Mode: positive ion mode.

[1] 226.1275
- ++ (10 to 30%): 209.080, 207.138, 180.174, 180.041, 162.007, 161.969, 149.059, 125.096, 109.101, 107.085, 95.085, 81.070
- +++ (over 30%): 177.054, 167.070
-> Fragments with one fitting formula: 125.096 C8H13O+, 109.101 C8H13+, 107.085 C8H11+, 95.085 C7H11+, 81.070 C6H9+. Elutes at 4.7 min.

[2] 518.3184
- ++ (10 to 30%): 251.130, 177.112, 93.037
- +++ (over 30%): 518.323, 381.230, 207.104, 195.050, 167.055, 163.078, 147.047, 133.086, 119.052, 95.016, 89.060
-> Fragments with one fitting formula: 89.060 C4H9O2+. Often a marker: 89.060 (polyethylene glycol unit); isomers are possible. Elutes at 4.9 min.

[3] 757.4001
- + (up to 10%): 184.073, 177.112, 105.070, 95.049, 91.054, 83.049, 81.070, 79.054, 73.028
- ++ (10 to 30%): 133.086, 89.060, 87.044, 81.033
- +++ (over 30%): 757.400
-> Fragments with one fitting formula: 95.049 C6H7O+, 91.054 C7H7+, 89.060 C4H9O2+, 87.044 C4H7O2+, 83.049 C5H7O+, 81.033 C5H5O+, 79.054 C6H7+, 73.028 C3H5O2+. Often a marker: 91.054 (benzyl or tropylium), 89.060 (polyethylene glycol unit); isomers are possible. Candidate ion formulas, none certain: C38H61O15+ 0.85. Top candidate: [M+H]+ of C38H60O15. Elutes at 4.6 min.

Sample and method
Source given for the study: built environment
Acquired on: Q Exactive
Study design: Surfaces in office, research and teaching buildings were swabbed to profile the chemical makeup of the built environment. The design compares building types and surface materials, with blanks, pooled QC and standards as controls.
Sample metadata: surface location: WomensRestroom_DoorHandle; extract: 50% ethanol; material: metal surface swab; method: C18 positive ESI Q Exactive Plus; setting: research building
Title: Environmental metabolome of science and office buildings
